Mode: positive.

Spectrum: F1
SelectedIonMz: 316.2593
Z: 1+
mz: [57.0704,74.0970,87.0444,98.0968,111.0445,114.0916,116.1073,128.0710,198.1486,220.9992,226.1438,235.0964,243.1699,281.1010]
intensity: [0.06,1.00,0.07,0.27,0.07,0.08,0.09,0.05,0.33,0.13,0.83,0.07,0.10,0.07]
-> Tentative composition C16H34N3O3+. Another ion of the same compound would help confirm this. Estimated probability 0.60. Eluted at 2.3 min.
Peak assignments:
  57.0704 C4H9+
  74.0970 C4H12N+
  87.0444 C4H7O2+
  98.0968 C6H12N+
  111.0445 C6H7O2+
  114.0916 C6H12NO+
  116.1073 C6H14NO+
  128.0710 C6H10NO2+ loss of C10H24N2O
  198.1486 C11H20NO2+ loss of C5H14N2O
  243.1699 C12H23N2O3+ loss of C4H11N

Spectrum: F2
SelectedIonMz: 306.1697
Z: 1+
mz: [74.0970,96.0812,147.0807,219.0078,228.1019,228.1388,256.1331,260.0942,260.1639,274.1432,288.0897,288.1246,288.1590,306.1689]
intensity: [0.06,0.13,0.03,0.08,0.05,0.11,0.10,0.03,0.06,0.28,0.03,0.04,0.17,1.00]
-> C17H24NO4+; most likely C17H23NO4 as [M+H]+. No structure assigned. Eluted at 2.4 min.

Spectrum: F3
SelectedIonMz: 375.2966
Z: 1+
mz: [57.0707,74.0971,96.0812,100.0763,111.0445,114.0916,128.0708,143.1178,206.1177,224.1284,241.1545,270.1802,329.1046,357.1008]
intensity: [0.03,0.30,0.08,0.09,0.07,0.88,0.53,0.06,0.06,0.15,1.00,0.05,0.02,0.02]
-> Tentative composition C18H39N4O4+. Another ion of the same compound would help confirm this. Estimated probability 0.88. Eluted at 2.1 min.
Peak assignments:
  74.0971 C4H12N+
  96.0812 C6H10N+
  100.0763 C5H10NO+
  111.0445 C6H7O2+
  114.0916 C6H12NO+
  128.0708 C6H10NO2+
  143.1178 C7H15N2O+
  206.1177 C12H16NO2+ loss of C6H23N3O2

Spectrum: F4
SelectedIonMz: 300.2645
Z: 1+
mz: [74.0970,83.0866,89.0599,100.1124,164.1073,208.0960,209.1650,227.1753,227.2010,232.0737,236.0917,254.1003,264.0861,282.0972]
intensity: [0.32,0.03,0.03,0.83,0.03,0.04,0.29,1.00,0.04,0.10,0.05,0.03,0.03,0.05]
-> Tentative formulas, best first: C16H34N3O2+ (53% of fragment height). Top candidate: [M+H]+ of C16H33N3O2. If C16H34N3O2+: fragment formulas: 227.1753 C12H23N2O2+, 100.1124 C6H14N+, 74.0970 C4H12N+. Eluted at 2.3 min.

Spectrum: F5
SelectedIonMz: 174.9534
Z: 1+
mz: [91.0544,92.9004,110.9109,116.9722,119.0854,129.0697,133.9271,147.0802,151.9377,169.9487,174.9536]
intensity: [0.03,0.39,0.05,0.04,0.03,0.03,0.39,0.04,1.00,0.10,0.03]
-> Reads as inorganic or metal-containing ion. Estimated probability 0.80. Eluted at 2.4 min.

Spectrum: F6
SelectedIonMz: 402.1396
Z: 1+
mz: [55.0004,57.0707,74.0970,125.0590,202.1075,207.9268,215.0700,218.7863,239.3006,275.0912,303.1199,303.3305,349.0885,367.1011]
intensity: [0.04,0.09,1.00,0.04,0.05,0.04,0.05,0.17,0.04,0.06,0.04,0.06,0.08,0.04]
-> Tentative composition C17H24NO10+. Another ion of the same compound would help confirm this. Estimated probability 0.74. Eluted at 2.1 min.
Peak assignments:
  57.0707 C4H9+
  74.0970 C4H12N+
  125.0590 C7H9O2+
  202.1075 C9H16NO4+
  215.0700 C13H11O3+ loss of C4H13NO7
  275.0912 C15H15O5+ loss of C2H9NO5

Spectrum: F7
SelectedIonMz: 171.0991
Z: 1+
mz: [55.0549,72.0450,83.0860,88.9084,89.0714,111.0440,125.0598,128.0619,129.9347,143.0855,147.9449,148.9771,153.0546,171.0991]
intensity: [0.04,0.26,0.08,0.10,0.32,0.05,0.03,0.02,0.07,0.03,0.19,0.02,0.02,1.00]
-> Low-mass fragments fit 125.0598 C7H9O2+, 111.0440 C6H7O2+. Eluted at 2.4 min.

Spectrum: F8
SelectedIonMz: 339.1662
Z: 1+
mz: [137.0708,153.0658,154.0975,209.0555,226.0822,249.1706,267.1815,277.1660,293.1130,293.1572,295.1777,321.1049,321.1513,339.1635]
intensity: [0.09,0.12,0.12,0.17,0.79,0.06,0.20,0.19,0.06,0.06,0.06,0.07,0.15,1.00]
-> Tentative formulas, best first: C15H23N4O5+ (71% of fragment height). Top candidate: [M+H]+ of C15H22N4O5. If C15H23N4O5+: peaks explained: 295.1777 C14H23N4O3+, 293.1130 C14H17N2O5+, 277.1660 C14H21N4O2+, 267.1815 C13H23N4O2+, 249.1706 C13H21N4O+, 226.0822 C9H12N3O4+, 209.0555 C9H9N2O4+, 154.0975 C7H12N3O+, 153.0658 C7H9N2O2+, 137.0708 C7H9N2O+. Eluted at 2.1 min.

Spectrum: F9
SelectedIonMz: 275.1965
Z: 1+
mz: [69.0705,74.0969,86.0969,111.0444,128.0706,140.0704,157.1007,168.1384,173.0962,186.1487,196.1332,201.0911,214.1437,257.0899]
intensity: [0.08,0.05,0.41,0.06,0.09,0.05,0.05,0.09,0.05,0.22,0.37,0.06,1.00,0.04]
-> C13H27N2O4+; most likely C13H26N2O4 as [M+H]+. No structure assigned. Estimated probability 0.77. Eluted at 2.3 min.
Peak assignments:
  69.0705 C5H9+
  74.0969 C4H12N+
  86.0969 C5H12N+ loss of C8H15NO4
  111.0444 C6H7O2+ loss of C7H20N2O2
  128.0706 C6H10NO2+ loss of C7H17NO2
  140.0704 C7H10NO2+ loss of C6H17NO2
  157.1007 C12H13+ loss of CH14N2O4
  168.1384 C10H18NO+ loss of C3H9NO3
  186.1487 C10H20NO2+ loss of C3H7NO2
  196.1332 C11H18NO2+ loss of C2H9NO2
  214.1437 C11H20NO3+ loss of C2H7NO

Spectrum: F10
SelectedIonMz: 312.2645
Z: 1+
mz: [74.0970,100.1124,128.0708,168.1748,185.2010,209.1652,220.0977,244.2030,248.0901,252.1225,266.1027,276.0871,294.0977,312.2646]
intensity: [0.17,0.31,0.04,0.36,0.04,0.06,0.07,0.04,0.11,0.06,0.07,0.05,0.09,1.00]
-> Tentative composition C17H34N3O2+. Estimated probability 0.82. Eluted at 2.2 min.
Peak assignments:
  74.0970 C4H12N+
  100.1124 C6H14N+
  128.0708 C6H10NO2+ loss of C11H24N2
  168.1748 C11H22N+ loss of C6H12N2O2
  185.2010 C11H25N2+ loss of C6H9NO2
  209.1652 C12H21N2O+ loss of C5H13NO
  244.2030 C12H26N3O2+ loss of C5H8
  312.2646 C17H34N3O2+ precursor

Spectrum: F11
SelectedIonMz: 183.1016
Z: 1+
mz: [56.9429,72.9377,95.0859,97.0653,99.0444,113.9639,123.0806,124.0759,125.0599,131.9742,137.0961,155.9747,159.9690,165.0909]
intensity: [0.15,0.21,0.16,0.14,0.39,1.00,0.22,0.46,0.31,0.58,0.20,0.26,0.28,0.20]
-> Ion formula C10H15O3+; adduct and structure open. A better scan would help confirm this. Much of the strong signal is not assigned to this ion. Eluted at 2.4 min.

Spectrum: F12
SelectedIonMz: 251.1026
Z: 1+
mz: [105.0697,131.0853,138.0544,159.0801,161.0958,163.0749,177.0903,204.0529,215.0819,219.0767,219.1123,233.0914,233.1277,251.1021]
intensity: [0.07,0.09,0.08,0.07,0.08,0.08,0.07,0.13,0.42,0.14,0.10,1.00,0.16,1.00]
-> Ion formula C12H15N2O4+; adduct and structure open. Eluted at 2.1 min.

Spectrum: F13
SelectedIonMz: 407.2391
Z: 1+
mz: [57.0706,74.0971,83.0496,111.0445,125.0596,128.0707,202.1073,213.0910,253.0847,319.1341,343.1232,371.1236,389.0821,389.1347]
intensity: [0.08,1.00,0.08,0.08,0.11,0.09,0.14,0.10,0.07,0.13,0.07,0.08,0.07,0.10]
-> Low-mass fragments fit 128.0707 C6H10NO2+, 125.0596 C7H9O2+, 111.0445 C6H7O2+, 83.0496 C5H7O+. Eluted at 2.1 min.

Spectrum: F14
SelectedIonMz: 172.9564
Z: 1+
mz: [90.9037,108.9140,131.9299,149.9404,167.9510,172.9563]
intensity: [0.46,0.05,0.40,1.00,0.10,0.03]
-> Reads as inorganic or metal-containing ion. Estimated probability 0.80. Eluted at 2.4 min.

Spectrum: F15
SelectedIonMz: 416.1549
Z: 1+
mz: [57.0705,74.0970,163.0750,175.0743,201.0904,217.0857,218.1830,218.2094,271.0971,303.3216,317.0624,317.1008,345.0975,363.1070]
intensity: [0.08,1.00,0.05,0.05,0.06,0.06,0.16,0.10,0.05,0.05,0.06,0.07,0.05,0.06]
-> Low-mass fragments fit 74.0970 C4H12N+, 57.0705 C4H9+. Eluted at 2.2 min.

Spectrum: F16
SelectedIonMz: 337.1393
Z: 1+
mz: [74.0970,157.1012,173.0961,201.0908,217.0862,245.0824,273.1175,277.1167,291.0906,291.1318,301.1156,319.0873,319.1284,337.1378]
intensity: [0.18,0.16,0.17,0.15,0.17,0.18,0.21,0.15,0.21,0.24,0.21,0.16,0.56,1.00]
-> Mass differences fit H2O to 319.1284. Low-mass fragments fit 173.0961 C12H13O+, 157.1012 C12H13+, 74.0970 C4H12N+. Eluted at 2.1 min.

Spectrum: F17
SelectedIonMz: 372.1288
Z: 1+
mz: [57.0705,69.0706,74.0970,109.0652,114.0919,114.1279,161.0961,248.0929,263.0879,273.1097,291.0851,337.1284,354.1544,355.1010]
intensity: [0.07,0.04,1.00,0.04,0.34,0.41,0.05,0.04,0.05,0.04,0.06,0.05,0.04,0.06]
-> Tentative composition C16H22NO9+. Estimated probability 0.59. Eluted at 2.4 min.
Peak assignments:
  57.0705 C4H9+
  69.0706 C5H9+
  74.0970 C4H12N+
  109.0652 C7H9O+
  114.0919 C6H12NO+
  114.1279 C7H16N+
  161.0961 C11H13O+
  248.0929 C13H14NO4+ loss of C3H8O5

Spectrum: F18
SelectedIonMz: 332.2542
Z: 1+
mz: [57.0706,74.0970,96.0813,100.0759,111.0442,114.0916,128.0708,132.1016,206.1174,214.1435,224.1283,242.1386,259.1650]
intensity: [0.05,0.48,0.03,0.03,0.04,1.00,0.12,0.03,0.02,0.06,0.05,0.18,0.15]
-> Tentative composition C16H34N3O4+. Estimated probability 0.61. Eluted at 2.4 min.
Peak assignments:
  57.0706 C4H9+
  74.0970 C4H12N+
  111.0442 C6H7O2+
  114.0916 C6H12NO+
  128.0708 C6H10NO2+
  214.1435 C11H20NO3+ loss of C5H14N2O
  259.1650 C12H23N2O4+ loss of C4H11N

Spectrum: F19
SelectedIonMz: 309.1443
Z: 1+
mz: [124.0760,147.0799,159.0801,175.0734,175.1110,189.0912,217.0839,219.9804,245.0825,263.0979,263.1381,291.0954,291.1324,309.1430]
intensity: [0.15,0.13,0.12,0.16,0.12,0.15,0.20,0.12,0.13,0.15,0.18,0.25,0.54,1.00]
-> Low-mass fragments fit 124.0760 C7H10NO+. Eluted at 2.4 min.

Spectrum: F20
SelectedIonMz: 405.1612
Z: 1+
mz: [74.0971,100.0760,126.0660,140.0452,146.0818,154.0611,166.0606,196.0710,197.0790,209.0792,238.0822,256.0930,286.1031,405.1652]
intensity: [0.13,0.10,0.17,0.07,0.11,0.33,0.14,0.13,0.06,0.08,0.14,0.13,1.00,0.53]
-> Low-mass fragments fit 154.0611 C6H8N3O2+, 146.0818 C6H12NO3+, 126.0660 C5H8N3O+, 100.0760 C5H10NO+. Eluted at 2.3 min.

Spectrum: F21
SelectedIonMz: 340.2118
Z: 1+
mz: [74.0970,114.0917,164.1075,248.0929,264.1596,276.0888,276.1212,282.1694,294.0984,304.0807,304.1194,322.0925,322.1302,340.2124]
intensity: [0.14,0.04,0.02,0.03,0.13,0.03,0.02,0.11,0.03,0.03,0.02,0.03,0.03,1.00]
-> Tentative composition C18H30NO5+. Estimated probability 0.76. Eluted at 2.4 min.
Peak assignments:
  74.0970 C4H12N+
  114.0917 C6H12NO+
  164.1075 C10H14NO+ loss of C8H16O4
  264.1596 C15H22NO3+ loss of C3H8O2
  340.2124 C18H30NO5+ precursor

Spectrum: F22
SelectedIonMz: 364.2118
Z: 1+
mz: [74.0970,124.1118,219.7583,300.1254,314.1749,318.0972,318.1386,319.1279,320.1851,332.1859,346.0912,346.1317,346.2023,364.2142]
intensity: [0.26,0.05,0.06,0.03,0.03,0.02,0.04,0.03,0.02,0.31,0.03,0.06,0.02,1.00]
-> Tentative composition C20H30NO5+. Estimated probability 0.75. Eluted at 2.4 min.
Peak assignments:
  74.0970 C4H12N+
  124.1118 C8H14N+
  314.1749 C19H24NO3+ loss of CH6O2
  332.1859 C19H26NO4+ loss of CH4O
  346.2023 C20H28NO4+ loss of H2O
  364.2142 C20H30NO5+ precursor

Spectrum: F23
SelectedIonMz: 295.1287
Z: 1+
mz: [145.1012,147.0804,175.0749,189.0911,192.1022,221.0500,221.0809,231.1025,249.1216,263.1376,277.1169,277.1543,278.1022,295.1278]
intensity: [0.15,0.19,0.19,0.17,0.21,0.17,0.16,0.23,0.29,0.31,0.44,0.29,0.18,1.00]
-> Tentative composition C14H19N2O5+. Estimated probability 0.61. Eluted at 2.2 min.
Peak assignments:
  145.1012 C11H13+ loss of C3H6N2O5
  147.0804 C10H11O+ loss of C4H8N2O4
  175.0749 C11H11O2+ loss of C3H8N2O3
  189.0911 C12H13O2+ loss of C2H6N2O3
  192.1022 C11H14NO2+ loss of C3H5NO3
  221.0809 C12H13O4+ loss of C2H6N2O
  278.1022 C14H16NO5+ loss of NH3
  295.1278 C14H19N2O5+ precursor

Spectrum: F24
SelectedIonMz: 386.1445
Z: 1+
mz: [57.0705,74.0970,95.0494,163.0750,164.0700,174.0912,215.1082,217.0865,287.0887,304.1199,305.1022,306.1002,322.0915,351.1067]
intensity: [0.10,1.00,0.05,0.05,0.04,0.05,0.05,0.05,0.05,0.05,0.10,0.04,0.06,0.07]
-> Tentative composition C17H24NO9+. Another ion of the same compound would help confirm this. Estimated probability 0.76. Eluted at 2.1 min.
Peak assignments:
  57.0705 C4H9+
  74.0970 C4H12N+
  95.0494 C6H7O+
  163.0750 C10H11O2+
  164.0700 C9H10NO2+
  174.0912 C11H12NO+
  217.0865 C13H13O3+ loss of C4H11NO6
  305.1022 C16H17O6+ loss of CH7NO3

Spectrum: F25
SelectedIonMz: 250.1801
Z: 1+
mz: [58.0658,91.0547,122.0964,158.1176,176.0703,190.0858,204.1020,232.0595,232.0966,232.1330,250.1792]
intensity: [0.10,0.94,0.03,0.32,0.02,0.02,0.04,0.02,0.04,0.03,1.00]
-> C15H24NO2+; most likely C15H24NO2 as [M]+. No structure assigned. Estimated probability 0.88. Eluted at 2.3 min.
Chance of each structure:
  0.21 C[N+](C)(CCCCCC(=O)O)Cc1ccccc1 as [M]+ (in silico)
  0.03 8-(benzylamino)octanoic acid, O=C(O)CCCCCCCNCc1ccccc1 as [M+H]+
  0.76 none of these
Peak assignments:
  58.0658 C3H8N+ loss of C12H16O2
  91.0547 C7H7+ loss of C8H17NO2
  158.1176 C8H16NO2+ loss of C7H8
  250.1792 C15H24NO2+ precursor

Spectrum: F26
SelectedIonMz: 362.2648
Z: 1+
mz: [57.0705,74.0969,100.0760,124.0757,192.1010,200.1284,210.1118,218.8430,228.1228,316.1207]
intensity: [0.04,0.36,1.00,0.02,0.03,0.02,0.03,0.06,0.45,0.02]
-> Tentative composition C17H36N3O5+. Another ion of the same compound would help confirm this. Estimated probability 0.74. Eluted at 2.3 min.
Peak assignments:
  57.0705 C4H9+
  74.0969 C4H12N+
  100.0760 C5H10NO+

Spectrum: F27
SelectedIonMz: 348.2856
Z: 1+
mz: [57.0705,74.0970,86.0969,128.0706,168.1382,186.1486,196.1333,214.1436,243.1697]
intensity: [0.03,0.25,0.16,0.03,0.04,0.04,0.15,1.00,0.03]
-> Tentative formulas, best first: C17H38N3O4+ (48% of fragment height). Low-mass fragments fit 86.0969 C5H12N+, 74.0970 C4H12N+. Possible markers: 86.0969 (leucine or isoleucine immonium). Eluted at 2.3 min.

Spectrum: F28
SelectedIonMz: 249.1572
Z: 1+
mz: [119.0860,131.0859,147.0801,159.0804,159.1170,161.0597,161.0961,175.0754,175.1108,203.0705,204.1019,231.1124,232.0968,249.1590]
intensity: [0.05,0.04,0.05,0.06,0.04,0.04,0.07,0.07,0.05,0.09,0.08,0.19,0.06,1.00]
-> Tentative composition C12H22N2NaO2+. Another ion of the same compound would help confirm this. Eluted at 2.3 min.

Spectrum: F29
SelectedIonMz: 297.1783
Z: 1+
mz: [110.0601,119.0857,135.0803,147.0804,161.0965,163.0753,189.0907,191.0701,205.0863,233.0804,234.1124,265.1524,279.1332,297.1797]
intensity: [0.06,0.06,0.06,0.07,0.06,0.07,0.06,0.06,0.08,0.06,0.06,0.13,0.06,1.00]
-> C13H26N2NaO4+; most likely C13H26N2O4 as [M+Na]+. No structure assigned. Another ion of the same compound would help confirm this. Estimated probability 0.73. Eluted at 2.3 min.
Peak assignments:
  110.0601 C6H8NO+ loss of C7H18NNaO3
  119.0857 C9H11+ loss of C4H15N2NaO4
  135.0803 C9H11O+ loss of C4H15N2NaO3
  147.0804 C10H11O+ loss of C3H15N2NaO3
  161.0965 C11H13O+ loss of C2H13N2NaO3
  163.0753 C10H11O2+ loss of C3H15N2NaO2
  265.1524 C12H22N2NaO3+ loss of CH4O
  297.1797 C13H26N2NaO4+ precursor

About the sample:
Source given for the study: environmental samples
MS platform: Q Exactive
Setting: shipboard incubation experiment
Method: LC-MS/MS positive mode, Q Exactive
Material: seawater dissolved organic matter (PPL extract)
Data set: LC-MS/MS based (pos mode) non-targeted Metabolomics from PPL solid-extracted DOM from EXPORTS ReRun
